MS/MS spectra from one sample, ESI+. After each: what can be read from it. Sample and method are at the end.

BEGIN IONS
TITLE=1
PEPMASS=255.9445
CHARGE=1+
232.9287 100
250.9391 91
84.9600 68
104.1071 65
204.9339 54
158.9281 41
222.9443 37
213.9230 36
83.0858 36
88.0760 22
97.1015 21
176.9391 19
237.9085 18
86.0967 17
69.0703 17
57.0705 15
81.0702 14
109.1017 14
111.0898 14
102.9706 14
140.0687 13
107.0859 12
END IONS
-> Likely inorganic or metal-containing ion. This scan alone may not settle the call. tR 7 s.

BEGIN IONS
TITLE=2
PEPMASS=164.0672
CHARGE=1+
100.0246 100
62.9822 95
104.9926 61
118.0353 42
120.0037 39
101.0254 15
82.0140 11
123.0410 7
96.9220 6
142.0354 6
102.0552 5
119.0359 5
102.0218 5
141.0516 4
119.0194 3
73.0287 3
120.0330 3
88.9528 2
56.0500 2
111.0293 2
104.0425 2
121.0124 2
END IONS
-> Mass differences fit C3H9N to 104.9926. Fragments with one fitting formula: 102.0552 C4H8NO2+. Formula: undetermined. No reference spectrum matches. tR 14 s.

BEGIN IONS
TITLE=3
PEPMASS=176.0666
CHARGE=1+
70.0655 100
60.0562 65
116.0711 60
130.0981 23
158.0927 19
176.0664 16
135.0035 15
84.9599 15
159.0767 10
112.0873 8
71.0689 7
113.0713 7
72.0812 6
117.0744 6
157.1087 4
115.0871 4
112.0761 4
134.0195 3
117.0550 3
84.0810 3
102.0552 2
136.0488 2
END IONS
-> Fragments with one fitting formula: 113.0713 C5H9N2O+, 72.0812 C4H10N+. Ranked ion formulas (unconfirmed): C5H10N3O4+ (score 0.19, explains 56%). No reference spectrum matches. tR 20 s.

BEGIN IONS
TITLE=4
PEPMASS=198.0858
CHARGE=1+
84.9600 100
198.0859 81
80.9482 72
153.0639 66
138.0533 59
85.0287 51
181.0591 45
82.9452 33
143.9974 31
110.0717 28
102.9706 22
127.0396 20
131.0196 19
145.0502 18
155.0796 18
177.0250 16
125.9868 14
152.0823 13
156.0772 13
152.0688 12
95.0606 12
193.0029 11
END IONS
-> Mass differences fit NH3 to 181.0591, HNCO to 155.0796, CH3NO to 153.0639. Fragments with one fitting formula: 95.0606 C5H7N2+, 85.0287 C4H5O2+. Formula: undetermined. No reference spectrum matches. tR 20 s.

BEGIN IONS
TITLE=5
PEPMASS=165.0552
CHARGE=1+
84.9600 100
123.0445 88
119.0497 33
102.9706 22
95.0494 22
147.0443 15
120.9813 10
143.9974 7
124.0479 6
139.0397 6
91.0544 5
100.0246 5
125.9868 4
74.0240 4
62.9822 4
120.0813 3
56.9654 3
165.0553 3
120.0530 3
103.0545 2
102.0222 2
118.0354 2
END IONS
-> The ion is C9H9O3+. tR 24 s.
Peak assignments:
- 91.0544: C7H7+
- 95.0494: C6H7O+
- 119.0497: C8H7O+
- 123.0445: C7H7O2+
- 139.0397: C7H7O3+
- 147.0443: C9H7O2+
- 165.0553: C9H9O3+ (precursor)

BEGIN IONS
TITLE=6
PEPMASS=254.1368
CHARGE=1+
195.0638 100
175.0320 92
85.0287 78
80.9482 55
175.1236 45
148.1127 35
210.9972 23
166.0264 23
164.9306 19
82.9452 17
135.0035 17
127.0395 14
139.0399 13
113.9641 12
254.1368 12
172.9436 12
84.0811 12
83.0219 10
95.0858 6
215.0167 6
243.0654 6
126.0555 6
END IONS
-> The ion is C11H21NNaO4+. This ion alone may not settle the call. tR 41 s.

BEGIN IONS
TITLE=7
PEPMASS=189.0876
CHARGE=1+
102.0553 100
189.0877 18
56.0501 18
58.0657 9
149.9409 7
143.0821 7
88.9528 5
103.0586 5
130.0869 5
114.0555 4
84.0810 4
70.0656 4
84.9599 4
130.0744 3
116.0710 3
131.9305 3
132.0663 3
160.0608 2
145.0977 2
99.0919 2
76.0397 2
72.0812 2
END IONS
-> [M+H]+ of C7H12N2O4; best candidate, uncertain: 2-[3-(carboxymethyl)imidazolidin-1-yl]acetic acid, O=C(O)CN1CCN(CC(=O)O)C1. Class: Carboxylic acids and derivatives. tR 46 s.
Peak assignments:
- 56.0501: C3H6N+
- 58.0657: C3H8N+
- 70.0656: C4H8N+
- 84.0810: C5H10N+
- 102.0553: C4H8NO2+
- 114.0555: C5H8NO2+
- 130.0869: C6H12NO2+
- 143.0821: C6H11N2O2+
- 189.0877: C7H13N2O4+ (precursor)
Chance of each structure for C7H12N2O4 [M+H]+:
- 2-[3-(carboxymethyl)imidazolidin-1-yl]acetic acid, O=C(O)CN1CCN(CC(=O)O)C1, p=0.62
- something else, p=0.38

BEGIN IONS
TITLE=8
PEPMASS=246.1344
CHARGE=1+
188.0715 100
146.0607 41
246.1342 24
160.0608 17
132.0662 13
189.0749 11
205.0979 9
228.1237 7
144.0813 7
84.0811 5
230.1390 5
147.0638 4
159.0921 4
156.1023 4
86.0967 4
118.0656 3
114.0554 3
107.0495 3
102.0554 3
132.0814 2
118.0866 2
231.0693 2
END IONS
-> Best ion formula, uncertain: C11H20NO5+. This spectrum alone may not be enough to confirm it. tR 52 s.

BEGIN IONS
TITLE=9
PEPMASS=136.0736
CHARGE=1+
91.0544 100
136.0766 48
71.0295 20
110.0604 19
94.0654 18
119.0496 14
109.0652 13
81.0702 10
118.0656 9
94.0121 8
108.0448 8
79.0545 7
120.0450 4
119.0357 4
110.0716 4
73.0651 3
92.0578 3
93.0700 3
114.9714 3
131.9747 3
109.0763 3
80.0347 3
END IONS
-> The ion is C6H11NNaO+. This ion alone may not settle the call. tR 58 s.

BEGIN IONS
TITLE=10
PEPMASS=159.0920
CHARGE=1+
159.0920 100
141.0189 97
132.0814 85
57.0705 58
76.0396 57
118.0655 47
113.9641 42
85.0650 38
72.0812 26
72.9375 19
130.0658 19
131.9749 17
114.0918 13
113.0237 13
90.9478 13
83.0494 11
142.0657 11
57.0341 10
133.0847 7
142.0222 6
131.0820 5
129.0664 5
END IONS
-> Best ion formula, uncertain: C10H11N2+. tR 62 s.

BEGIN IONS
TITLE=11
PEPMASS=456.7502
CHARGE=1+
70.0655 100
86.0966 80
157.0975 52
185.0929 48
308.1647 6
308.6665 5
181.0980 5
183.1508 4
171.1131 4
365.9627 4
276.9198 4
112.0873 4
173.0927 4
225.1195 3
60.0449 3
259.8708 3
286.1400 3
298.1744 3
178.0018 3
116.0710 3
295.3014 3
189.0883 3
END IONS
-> Fragments with one fitting formula: 86.0966 C5H12N+, 70.0655 C4H8N+. Often a marker: 86.0966 (leucine or isoleucine immonium), 70.0655 (proline immonium); isomers are possible. Formula: undetermined. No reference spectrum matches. tR 100 s.

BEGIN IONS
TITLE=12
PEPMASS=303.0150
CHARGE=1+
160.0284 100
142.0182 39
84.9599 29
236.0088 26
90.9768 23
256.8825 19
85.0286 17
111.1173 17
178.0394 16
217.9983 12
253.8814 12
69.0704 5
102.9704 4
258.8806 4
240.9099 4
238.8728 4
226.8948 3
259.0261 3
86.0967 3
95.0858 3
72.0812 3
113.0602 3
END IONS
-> Fragments with one fitting formula: 85.0286 C4H5O2+. Formula: undetermined. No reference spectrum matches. tR 105 s.

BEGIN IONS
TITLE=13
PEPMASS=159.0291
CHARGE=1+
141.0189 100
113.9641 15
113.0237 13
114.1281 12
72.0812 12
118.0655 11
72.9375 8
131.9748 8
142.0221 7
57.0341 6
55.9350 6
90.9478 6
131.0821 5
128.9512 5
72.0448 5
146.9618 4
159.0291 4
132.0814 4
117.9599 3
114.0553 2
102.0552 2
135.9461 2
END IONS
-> Likely formula C6H6O5 ([M+H]+, ion C6H7O5+). tR 110 s.
Peak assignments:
- 57.0341: C3H5O+
- 113.0237: C5H5O3+
- 141.0189: C6H5O4+
- 159.0291: C6H7O5+ (precursor)
Chance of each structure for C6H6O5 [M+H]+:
- O=c1cc(CO)oc(O)c1O (in silico), p=0.12
- 2-[(2S)-3-hydroxy-5-oxo-2H-furan-2-yl]acetic acid, O=C(O)CC1OC(=O)C=C1O, p=0.05
- something else, p=0.83

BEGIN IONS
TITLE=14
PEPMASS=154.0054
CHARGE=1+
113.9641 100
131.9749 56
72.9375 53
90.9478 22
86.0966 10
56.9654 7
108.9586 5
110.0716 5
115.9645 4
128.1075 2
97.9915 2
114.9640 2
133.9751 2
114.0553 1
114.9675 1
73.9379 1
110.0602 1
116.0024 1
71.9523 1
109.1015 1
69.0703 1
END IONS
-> Likely inorganic or metal-containing ion. tR 112 s.

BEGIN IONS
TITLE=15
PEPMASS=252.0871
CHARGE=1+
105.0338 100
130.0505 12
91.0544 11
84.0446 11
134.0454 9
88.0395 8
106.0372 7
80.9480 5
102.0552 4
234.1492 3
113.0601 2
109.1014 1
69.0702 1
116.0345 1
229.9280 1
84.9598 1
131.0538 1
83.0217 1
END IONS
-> Likely 2-(phenylcarbonylamino)pentanedioic acid, O=C(O)CCC(NC(=O)c1ccccc1)C(=O)O (C12H13NO5, [M+H]+). Class: Carboxylic acids and derivatives. tR 113 s.
Peak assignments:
- 84.0446: C4H6NO+
- 88.0395: C3H6NO2+
- 91.0544: C7H7+
- 102.0552: C4H8NO2+
- 105.0338: C7H5O+ benzoyl
- 130.0505: C5H8NO3+
- 134.0454: C4H8NO4+
Chance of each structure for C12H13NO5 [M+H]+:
- 2-(phenylcarbonylamino)pentanedioic acid, O=C(O)CCC(NC(=O)c1ccccc1)C(=O)O, p=0.78
- something else, p=0.22

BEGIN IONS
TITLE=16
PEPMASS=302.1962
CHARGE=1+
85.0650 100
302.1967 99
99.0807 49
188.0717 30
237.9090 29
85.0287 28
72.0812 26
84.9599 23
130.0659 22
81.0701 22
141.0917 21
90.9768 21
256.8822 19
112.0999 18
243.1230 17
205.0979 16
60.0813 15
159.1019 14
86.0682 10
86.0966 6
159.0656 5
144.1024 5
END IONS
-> Likely formula C15H27NO5 ([M+H]+, ion C15H28NO5+). tR 116 s.
Peak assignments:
- 60.0813: C3H10N+
- 72.0812: C4H10N+
- 81.0701: C6H9+
- 85.0287: C4H5O2+
- 85.0650: C5H9O+
- 86.0966: C5H12N+
- 99.0807: C6H11O+
- 130.0659: C9H8N+
- 141.0917: C8H13O2+
- 144.1024: C7H14NO2+
- 159.0656: C7H11O4+
- 159.1019: C8H15O3+
- 243.1230: C12H19O5+
- 302.1967: C15H28NO5+ (precursor)

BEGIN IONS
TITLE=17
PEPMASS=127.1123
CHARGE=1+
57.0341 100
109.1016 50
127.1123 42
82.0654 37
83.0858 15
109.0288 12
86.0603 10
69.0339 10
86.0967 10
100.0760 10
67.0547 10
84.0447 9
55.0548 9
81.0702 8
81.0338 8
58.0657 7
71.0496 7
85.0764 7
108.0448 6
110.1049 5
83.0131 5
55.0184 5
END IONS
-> Likely formula C8H14O ([M+H]+, ion C8H15O+). tR 127 s.
Peak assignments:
- 55.0184: C3H3O+
- 55.0548: C4H7+
- 57.0341: C3H5O+
- 67.0547: C5H7+
- 69.0339: C4H5O+
- 71.0496: C4H7O+
- 81.0702: C6H9+
- 83.0858: C6H11+
- 109.1016: C8H13+
- 127.1123: C8H15O+ (precursor)
Chance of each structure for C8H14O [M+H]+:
- octenal, CCCCCC=CC=O, p=0.47
- Oct-1-en-3-one, C=CC(=O)CCCCC, p=0.05
- 5-methylhept-2-enal, CCC(C)CC=CC=O, p=0.04
- 4-ethylhex-2-enal, CCC(C=CC=O)CC, p=0.03
- something else, p=0.41

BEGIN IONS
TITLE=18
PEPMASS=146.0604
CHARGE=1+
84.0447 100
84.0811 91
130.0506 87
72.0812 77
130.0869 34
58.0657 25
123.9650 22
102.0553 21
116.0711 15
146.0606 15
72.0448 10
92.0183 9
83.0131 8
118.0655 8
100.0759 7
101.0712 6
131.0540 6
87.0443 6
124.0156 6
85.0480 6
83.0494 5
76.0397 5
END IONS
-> Best ion formula, uncertain: C9H8NO+. May be an in-source fragment. Some main peaks are unassigned, so the spectrum may be mixed. tR 134 s.

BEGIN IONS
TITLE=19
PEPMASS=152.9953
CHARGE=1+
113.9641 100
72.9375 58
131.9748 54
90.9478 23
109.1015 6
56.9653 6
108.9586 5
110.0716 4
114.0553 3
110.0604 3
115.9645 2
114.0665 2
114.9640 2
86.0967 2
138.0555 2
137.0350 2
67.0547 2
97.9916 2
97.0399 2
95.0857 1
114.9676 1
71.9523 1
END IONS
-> Likely inorganic or metal-containing ion. tR 157 s.

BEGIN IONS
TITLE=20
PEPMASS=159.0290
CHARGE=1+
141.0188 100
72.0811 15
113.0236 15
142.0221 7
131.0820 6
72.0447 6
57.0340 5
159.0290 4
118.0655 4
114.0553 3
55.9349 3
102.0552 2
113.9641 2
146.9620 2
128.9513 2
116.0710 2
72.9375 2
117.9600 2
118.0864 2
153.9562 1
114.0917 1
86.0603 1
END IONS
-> Likely formula C6H6O5 ([M+H]+, ion C6H7O5+). tR 171 s.
Peak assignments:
- 57.0340: C3H5O+
- 113.0236: C5H5O3+
- 141.0188: C6H5O4+
- 159.0290: C6H7O5+ (precursor)
Chance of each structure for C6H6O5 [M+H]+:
- O=c1cc(CO)oc(O)c1O (in silico), p=0.12
- 2-[(2S)-3-hydroxy-5-oxo-2H-furan-2-yl]acetic acid, O=C(O)CC1OC(=O)C=C1O, p=0.05
- something else, p=0.83

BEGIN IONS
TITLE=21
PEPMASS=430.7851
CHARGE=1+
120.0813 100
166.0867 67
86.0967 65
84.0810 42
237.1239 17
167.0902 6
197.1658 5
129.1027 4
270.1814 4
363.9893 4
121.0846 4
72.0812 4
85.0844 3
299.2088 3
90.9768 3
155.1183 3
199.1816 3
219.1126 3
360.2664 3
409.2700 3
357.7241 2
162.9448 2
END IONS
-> Fragments with one fitting formula: 120.0813 C8H10N+, 86.0967 C5H12N+, 84.0810 C5H10N+. Often a marker: 120.0813 (phenylalanine immonium), 86.0967 (leucine or isoleucine immonium), 84.0810 (lysine or pipecolate immonium); isomers are possible. Formula: undetermined. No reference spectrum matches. tR 188 s.

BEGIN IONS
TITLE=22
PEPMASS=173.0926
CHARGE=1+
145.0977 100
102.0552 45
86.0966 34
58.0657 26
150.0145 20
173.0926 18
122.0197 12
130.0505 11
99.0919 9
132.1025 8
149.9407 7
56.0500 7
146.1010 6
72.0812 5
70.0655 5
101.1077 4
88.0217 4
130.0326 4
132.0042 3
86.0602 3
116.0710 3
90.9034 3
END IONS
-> Likely formula C7H12N2O3 ([M+H]+, ion C7H13N2O3+). Class: Carboxylic acids and derivatives. tR 192 s.
Peak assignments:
- 56.0500: C3H6N+
- 58.0657: C3H8N+
- 70.0655: C4H8N+
- 72.0812: C4H10N+
- 86.0966: C5H12N+
- 99.0919: C5H11N2+
- 102.0552: C4H8NO2+
- 130.0505: C5H8NO3+
- 145.0977: C6H13N2O2+
- 173.0926: C7H13N2O3+ (precursor)
Chance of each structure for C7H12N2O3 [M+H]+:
- 2-(4-methyl-2-oxopiperazin-1-yl)acetic acid, CN1CCN(CC(=O)O)C(=O)C1, p=0.09
- 1,4-dimethyl-5-oxopiperazine-2-carboxylic acid, CN1CC(C(=O)O)N(C)CC1=O, p=0.04
- something else, p=0.87

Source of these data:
Source: Mus musculus
Acquired on: Q Exactive
Study design: Mice were raised for 10 weeks under normal oxygen or intermittent hypoxia. Blood plasma was profiled by untargeted LC-MS to look for metabolic differences.
Preparation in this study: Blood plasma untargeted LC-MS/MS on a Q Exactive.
Sample metadata: material: blood plasma; time: 10 weeks
Title: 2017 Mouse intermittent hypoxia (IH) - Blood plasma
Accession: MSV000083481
